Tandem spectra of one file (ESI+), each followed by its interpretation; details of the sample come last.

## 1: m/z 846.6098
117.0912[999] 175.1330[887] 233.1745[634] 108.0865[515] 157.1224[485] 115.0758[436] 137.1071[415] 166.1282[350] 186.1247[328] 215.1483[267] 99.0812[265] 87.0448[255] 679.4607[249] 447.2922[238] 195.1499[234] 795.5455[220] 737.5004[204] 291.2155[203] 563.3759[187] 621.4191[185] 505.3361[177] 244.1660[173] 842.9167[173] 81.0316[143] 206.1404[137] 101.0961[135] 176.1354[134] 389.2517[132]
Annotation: Low-mass fragments fit 137.1071 C8H13N2+, 115.0758 C6H11O2+, 99.0812 C6H11O+, 87.0448 C4H7O2+. tR 7.0 min.

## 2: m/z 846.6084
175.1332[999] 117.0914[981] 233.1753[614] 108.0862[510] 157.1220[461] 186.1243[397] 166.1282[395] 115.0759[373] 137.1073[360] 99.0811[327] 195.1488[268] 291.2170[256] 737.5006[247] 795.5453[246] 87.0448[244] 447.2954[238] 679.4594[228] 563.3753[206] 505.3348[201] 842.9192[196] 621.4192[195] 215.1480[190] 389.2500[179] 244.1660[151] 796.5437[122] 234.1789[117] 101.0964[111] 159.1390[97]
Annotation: Low-mass fragments fit 159.1390 C9H19O2+, 137.1073 C8H13N2+, 117.0914 C6H13O2+, 115.0759 C6H11O2+, 99.0811 C6H11O+, 87.0448 C4H7O2+. tR 7.0 min.

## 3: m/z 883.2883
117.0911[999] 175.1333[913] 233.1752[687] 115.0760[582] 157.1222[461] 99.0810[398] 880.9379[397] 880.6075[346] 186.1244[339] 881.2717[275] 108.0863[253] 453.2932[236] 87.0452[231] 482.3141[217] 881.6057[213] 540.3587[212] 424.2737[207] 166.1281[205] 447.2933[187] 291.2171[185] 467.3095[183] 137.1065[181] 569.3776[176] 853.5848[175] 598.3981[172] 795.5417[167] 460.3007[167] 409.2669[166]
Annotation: Low-mass fragments fit 115.0760 C6H11O2+, 99.0810 C6H11O+. tR 6.9 min.

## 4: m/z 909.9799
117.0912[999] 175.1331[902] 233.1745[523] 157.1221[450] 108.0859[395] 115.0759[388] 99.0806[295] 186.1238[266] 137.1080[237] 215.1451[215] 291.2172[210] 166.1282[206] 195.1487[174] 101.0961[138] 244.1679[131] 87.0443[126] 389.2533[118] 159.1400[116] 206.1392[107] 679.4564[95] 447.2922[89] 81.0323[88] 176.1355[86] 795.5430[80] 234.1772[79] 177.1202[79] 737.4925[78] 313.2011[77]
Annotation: Low-mass fragments fit 137.1080 C8H13N2+, 115.0759 C6H11O2+, 87.0443 C4H7O2+. tR 7.0 min.

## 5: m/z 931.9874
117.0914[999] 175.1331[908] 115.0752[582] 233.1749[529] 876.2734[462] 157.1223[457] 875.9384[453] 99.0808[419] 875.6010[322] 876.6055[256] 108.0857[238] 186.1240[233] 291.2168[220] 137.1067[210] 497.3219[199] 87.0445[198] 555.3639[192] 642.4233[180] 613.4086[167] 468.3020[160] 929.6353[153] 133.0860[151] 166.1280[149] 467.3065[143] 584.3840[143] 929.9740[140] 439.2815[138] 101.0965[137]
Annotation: Low-mass fragments fit 117.0914 C6H13O2+, 101.0965 C6H13O+, 99.0808 C6H11O+, 87.0445 C4H7O2+. tR 7.0 min.

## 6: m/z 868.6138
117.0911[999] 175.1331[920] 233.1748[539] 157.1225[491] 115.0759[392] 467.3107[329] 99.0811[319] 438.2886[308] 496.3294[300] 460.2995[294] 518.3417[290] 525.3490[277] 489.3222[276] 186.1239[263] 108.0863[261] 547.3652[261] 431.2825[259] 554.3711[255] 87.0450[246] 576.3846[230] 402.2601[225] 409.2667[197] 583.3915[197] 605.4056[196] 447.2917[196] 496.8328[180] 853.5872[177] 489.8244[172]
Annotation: Low-mass fragments fit 115.0759 C6H11O2+, 99.0811 C6H11O+, 87.0450 C4H7O2+. tR 6.9 min.

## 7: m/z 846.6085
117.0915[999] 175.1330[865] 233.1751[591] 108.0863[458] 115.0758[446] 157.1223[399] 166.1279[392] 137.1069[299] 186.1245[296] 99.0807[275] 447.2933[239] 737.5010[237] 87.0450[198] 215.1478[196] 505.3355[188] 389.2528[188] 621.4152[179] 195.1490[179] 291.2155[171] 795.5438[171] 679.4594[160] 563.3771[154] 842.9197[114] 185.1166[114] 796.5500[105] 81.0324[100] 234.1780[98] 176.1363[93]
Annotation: Low-mass fragments fit 117.0915 C6H13O2+, 115.0758 C6H11O2+, 87.0450 C4H7O2+. tR 7.0 min.

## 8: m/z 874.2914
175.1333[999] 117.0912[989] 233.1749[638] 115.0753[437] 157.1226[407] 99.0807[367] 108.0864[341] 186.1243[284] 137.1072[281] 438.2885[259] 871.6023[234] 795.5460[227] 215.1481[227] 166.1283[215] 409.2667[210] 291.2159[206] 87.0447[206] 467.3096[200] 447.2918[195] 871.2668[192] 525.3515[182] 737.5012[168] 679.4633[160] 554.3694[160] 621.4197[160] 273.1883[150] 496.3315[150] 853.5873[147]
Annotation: Low-mass fragments fit 137.1072 C8H13N2+, 87.0447 C4H7O2+. tR 7.0 min.

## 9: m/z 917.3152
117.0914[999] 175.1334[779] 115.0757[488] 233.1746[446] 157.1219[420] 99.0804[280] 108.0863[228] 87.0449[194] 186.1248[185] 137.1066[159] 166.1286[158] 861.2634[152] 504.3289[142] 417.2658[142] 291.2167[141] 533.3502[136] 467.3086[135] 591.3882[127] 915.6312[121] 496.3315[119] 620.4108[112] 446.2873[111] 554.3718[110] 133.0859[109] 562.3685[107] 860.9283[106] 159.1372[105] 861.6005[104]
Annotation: Low-mass fragments fit 117.0914 C6H13O2+, 87.0449 C4H7O2+. tR 7.0 min.

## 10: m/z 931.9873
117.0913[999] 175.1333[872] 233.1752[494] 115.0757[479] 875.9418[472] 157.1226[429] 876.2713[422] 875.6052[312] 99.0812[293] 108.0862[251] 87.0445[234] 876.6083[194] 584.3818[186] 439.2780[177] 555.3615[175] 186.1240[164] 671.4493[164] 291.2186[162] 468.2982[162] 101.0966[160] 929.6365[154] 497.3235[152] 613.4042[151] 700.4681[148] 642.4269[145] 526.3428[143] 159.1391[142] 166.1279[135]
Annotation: Low-mass fragments fit 159.1391 C9H19O2+, 115.0757 C6H11O2+, 101.0966 C6H13O+, 99.0812 C6H11O+, 87.0445 C4H7O2+. tR 6.9 min.

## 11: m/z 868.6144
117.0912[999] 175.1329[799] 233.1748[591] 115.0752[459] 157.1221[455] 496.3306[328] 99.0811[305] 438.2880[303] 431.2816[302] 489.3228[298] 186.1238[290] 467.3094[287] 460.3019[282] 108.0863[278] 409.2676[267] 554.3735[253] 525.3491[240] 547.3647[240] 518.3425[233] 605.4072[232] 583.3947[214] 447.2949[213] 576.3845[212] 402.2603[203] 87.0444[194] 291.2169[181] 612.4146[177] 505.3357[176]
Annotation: Low-mass fragments fit 99.0811 C6H11O+, 87.0444 C4H7O2+. tR 6.9 min.

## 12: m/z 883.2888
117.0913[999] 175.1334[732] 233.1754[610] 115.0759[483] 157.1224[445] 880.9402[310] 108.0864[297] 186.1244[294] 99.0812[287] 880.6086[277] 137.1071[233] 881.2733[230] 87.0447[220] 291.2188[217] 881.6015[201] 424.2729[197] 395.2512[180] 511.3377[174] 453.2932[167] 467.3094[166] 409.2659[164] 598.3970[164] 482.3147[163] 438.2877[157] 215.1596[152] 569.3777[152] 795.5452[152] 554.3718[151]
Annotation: Low-mass fragments fit 137.1071 C8H13N2+, 115.0759 C6H11O2+, 99.0812 C6H11O+, 87.0447 C4H7O2+. tR 6.9 min.

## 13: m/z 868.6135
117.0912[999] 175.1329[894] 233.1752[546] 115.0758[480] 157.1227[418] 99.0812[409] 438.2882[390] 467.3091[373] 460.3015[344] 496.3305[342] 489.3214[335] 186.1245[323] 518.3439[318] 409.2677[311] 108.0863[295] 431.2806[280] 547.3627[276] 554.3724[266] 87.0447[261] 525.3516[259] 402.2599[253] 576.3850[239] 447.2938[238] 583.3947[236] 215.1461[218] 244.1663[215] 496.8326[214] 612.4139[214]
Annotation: Low-mass fragments fit 115.0758 C6H11O2+, 99.0812 C6H11O+, 87.0447 C4H7O2+. tR 7.0 min.

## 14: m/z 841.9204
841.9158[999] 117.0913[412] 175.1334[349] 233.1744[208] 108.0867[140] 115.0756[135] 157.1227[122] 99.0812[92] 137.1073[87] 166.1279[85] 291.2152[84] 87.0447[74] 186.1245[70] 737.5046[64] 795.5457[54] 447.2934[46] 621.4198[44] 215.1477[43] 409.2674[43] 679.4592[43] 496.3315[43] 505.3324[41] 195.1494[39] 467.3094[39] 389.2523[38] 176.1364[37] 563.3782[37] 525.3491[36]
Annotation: Low-mass fragments fit 137.1073 C8H13N2+, 99.0812 C6H11O+, 87.0447 C4H7O2+. tR 6.9 min.

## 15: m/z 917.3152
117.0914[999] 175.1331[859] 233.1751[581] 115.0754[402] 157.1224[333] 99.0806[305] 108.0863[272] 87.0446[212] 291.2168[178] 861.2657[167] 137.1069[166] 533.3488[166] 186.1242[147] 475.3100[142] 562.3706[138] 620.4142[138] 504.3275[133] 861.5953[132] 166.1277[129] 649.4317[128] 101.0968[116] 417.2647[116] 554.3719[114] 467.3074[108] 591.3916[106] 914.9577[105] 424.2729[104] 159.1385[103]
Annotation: Low-mass fragments fit 159.1385 C9H19O2+, 117.0914 C6H13O2+, 101.0968 C6H13O+, 87.0446 C4H7O2+. tR 7.0 min.

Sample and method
Acquired on: impact HD
Study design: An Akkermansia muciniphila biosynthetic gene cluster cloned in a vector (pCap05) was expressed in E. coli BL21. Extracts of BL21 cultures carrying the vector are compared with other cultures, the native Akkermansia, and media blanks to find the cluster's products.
Run type: blank
Project: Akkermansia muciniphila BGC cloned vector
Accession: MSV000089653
